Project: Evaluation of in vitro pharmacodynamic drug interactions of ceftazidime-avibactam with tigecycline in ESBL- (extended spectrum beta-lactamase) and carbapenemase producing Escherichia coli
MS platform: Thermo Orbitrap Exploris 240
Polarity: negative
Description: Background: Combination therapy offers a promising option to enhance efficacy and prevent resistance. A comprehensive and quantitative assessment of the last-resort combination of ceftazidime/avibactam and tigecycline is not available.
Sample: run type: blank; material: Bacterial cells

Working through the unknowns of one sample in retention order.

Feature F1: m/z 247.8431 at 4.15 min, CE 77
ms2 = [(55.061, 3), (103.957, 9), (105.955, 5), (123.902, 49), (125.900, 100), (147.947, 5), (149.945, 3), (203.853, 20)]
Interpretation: Reads as inorganic or metal-containing ion. (p = 0.80)

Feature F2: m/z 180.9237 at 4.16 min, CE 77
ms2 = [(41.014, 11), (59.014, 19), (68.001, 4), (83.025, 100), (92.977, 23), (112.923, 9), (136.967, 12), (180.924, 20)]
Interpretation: Unassigned.

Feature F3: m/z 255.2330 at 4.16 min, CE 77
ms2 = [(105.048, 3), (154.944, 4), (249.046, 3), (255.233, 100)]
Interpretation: Best ion formula, uncertain: C16H31O2-.

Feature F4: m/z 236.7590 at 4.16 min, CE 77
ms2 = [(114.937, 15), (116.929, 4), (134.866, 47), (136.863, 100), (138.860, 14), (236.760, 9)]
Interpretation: Reads as inorganic or metal-containing ion. (p = 0.80)

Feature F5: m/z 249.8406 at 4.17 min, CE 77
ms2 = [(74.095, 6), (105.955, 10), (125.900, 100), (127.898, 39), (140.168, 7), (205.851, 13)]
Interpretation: Reads as inorganic or metal-containing ion. (p = 0.80)

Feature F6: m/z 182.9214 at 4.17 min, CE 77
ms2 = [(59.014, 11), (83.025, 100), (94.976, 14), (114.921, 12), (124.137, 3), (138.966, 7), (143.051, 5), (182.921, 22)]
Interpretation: Unknown.

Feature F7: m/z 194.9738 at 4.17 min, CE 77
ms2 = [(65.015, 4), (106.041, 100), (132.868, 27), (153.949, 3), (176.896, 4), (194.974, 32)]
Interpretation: Reads as inorganic or metal-containing ion. A better scan would help confirm this. (p = 0.78) The spectrum may be mixed.

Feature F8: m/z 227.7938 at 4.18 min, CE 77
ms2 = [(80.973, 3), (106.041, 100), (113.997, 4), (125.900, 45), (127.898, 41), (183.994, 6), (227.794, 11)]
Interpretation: Reads as inorganic or metal-containing ion. (p = 0.80)

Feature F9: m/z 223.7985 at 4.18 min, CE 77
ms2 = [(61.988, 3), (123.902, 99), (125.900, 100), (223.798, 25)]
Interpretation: Reads as inorganic or metal-containing ion. A better scan would help confirm this. (p = 0.78)

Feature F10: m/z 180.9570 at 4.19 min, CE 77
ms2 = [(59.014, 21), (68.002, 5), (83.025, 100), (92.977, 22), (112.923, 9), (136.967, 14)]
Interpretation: No annotation. The spectrum may be mixed.

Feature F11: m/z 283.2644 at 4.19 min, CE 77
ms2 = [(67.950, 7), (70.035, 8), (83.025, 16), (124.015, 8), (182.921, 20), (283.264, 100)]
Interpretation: Best ion formula, uncertain: C18H35O2-.

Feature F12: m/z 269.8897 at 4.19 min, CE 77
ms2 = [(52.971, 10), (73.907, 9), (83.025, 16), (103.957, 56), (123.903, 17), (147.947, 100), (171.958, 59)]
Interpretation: Reads as inorganic or metal-containing ion. (p = 0.80)

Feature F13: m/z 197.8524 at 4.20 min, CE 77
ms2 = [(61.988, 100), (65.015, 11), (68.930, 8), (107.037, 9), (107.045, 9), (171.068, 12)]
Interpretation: Unassigned.

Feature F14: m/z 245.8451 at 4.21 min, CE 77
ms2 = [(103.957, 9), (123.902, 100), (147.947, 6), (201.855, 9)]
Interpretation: Reads as inorganic or metal-containing ion. (p = 0.80)

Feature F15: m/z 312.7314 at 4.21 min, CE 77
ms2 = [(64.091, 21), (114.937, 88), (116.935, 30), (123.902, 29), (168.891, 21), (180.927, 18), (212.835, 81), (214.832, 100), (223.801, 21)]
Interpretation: Reads as inorganic or metal-containing ion. (p = 0.80)

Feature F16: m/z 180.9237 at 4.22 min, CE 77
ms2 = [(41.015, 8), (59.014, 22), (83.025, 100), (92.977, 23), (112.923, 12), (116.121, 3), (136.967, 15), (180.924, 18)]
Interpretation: No confident match or formula.

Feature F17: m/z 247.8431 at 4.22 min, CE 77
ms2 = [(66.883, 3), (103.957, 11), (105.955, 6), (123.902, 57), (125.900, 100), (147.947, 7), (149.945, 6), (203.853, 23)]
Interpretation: Reads as inorganic or metal-containing ion. (p = 0.80)

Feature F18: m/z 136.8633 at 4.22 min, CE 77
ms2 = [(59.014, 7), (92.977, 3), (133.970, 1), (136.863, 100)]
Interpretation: Reads as inorganic or metal-containing ion. A better scan would help confirm this. (p = 0.78)

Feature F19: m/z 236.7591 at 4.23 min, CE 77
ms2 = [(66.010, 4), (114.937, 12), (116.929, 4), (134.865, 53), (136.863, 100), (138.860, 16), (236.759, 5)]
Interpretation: Reads as inorganic or metal-containing ion. (p = 0.80)

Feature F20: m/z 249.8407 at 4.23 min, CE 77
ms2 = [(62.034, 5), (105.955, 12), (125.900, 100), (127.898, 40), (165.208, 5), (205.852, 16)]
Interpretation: Reads as inorganic or metal-containing ion. (p = 0.80)

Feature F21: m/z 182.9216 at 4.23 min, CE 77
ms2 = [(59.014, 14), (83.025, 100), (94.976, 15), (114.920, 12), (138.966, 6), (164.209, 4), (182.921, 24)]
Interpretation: Unknown.

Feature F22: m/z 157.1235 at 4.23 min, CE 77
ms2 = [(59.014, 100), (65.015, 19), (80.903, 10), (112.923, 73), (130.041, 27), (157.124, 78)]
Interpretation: Ion C9H17O2-, likely [M-H]- of C9H18O2; structure open. The spectrum may be mixed.
